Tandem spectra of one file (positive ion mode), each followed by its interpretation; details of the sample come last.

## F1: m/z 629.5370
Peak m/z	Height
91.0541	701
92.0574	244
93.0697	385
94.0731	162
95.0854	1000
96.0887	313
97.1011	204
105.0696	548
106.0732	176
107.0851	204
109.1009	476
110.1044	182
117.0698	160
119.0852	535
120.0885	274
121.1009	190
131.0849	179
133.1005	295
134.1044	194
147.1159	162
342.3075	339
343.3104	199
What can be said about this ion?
By mass alone: 147.1159 C11H15+, 133.1005 C10H13+, 131.0849 C10H11+, 121.1009 C9H13+, 119.0852 C9H11+, 117.0698 C9H9+, 109.1009 C8H13+, 107.0851 C8H11+, 105.0696 C8H9+, 97.1011 C7H13+, 95.0854 C7H11+, 93.0697 C7H9+, 91.0541 C7H7+. Possible markers: 91.0541 (benzyl or tropylium). Formula: undetermined. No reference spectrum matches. tR 3372 s.

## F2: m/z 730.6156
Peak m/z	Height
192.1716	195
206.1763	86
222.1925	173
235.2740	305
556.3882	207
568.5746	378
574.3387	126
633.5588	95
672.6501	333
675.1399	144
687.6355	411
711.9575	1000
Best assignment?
Ion formula C42H84NO8+; adduct and structure open. A better scan would help confirm this. tR 3397 s.

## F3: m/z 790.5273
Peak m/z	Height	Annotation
649.5470	891
667.5765	102
747.4913	1000	C41H73NaO8P+ (C2H5N lost)
748.4257	24
Annotation?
Ion C43H78NNaO8P+, likely [M+Na]+ of C43H78NO8P; structure open. Class: Glycerophospholipids. A better scan would help confirm this. tR 3385 s.

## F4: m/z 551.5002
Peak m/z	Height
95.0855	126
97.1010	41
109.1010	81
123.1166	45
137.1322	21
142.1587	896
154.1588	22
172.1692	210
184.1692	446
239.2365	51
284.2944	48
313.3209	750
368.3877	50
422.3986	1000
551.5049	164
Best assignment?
Ion formula probably C35H67O4+. A better scan would help confirm this. Much of the strong signal is not assigned to this ion. tR 3395 s.

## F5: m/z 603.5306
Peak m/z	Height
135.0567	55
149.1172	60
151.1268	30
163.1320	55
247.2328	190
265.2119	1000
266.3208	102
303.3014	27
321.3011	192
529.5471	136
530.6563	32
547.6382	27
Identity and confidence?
Ion formula C39H71O4+; adduct and structure open. A better scan would help confirm this. Much of the strong signal is not assigned to this ion. tR 3354 s.

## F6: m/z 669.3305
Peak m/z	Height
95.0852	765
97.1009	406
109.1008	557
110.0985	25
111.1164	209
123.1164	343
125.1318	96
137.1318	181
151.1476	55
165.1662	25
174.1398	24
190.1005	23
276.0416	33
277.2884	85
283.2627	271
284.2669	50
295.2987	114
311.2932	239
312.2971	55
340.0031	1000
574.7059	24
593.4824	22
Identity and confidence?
By mass alone: 151.1476 C11H19+, 137.1318 C10H17+, 125.1318 C9H17+, 123.1164 C9H15+, 111.1164 C8H15+, 109.1008 C8H13+, 97.1009 C7H13+, 95.0852 C7H11+. Formula: undetermined. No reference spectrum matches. tR 3364 s.

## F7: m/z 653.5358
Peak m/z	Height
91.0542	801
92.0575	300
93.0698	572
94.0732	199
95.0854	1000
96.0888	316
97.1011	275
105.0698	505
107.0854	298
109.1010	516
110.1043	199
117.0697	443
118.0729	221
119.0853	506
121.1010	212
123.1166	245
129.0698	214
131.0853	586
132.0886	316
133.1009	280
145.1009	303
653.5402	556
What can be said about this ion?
By mass alone: 145.1009 C11H13+, 133.1009 C10H13+, 131.0853 C10H11+, 129.0698 C10H9+, 123.1166 C9H15+, 121.1010 C9H13+, 119.0853 C9H11+, 117.0697 C9H9+, 109.1010 C8H13+, 107.0854 C8H11+, 105.0698 C8H9+, 97.1011 C7H13+, 95.0854 C7H11+, 93.0698 C7H9+, 91.0542 C7H7+. Possible markers: 91.0542 (benzyl or tropylium). Formula: undetermined. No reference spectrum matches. tR 3337 s.

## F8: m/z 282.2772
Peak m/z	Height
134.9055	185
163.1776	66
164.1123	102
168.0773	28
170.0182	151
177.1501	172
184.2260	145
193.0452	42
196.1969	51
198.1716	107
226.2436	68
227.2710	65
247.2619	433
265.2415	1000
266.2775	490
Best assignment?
Ion formula probably C18H36NO+. Much of the strong signal is not assigned to this ion. tR 3380 s.

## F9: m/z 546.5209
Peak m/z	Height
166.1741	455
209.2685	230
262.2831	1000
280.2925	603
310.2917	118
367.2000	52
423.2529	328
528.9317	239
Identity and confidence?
Ion formula C36H68NO2+; adduct and structure open. A better scan would help confirm this. Much of the strong signal is not assigned to this ion. tR 3371 s.

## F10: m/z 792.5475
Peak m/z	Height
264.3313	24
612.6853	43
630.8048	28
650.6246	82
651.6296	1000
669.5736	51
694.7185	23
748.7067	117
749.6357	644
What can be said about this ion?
Ion formula probably C45H79NO8P+. A better scan would help confirm this. Much of the strong signal is not assigned to this ion. tR 3374 s.

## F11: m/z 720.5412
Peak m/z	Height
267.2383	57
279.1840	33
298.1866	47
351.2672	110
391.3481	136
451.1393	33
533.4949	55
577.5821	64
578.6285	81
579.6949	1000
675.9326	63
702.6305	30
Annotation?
Ion formula probably C39H77NO8P+. The selected precursor is its M+2 isotope peak. tR 3326 s.

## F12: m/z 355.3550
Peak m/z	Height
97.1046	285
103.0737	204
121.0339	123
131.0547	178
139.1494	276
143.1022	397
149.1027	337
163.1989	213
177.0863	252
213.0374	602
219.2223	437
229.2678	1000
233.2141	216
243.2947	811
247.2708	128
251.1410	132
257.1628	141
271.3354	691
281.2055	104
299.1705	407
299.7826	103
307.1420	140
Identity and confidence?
Ion formula C23H47O2+; adduct and structure open. A better scan would help confirm this. Much of the strong signal is not assigned to this ion. tR 3368 s.

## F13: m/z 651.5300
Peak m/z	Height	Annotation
140.9990	56
143.0547	55
145.0580	62
157.0231	66
159.1004	72	C8H15O3+
169.0316	93
171.0368	87
173.0376	64
181.0817	61
183.1582	69
185.1030	77
197.1193	76
199.0628	85
201.0768	68
211.0641	82
213.0965	62
223.1185	60
225.0703	59
267.1732	105	C19H23O+
293.1664	77
341.2844	1000	C24H37O+
367.2761	132
Identity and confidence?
Ion C43H71O4+, likely [M+H-H2O]+ of C43H72O5; structure open. Class: Glycerolipids. A better scan would help confirm this. tR 3330 s.

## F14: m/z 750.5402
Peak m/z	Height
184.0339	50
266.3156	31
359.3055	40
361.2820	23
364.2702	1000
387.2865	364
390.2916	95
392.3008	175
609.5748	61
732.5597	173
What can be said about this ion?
Ion formula probably C43H77NO7P+. tR 3363 s.

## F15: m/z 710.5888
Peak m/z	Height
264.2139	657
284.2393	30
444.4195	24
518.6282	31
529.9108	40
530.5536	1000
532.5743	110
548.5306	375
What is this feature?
Ion formula probably C42H80NO7+. A better scan would help confirm this. tR 3328 s.

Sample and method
Source: Mus musculus
Mass spectrometer: LTQ Orbitrap Velos
Method: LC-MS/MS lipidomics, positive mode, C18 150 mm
Extract: MPLEx chloroform/methanol, lipid phase
Strain: C57BL/6J
Treatment: West Nile virus E218A mutant
Time: 1 days
Material: brain cortex
Data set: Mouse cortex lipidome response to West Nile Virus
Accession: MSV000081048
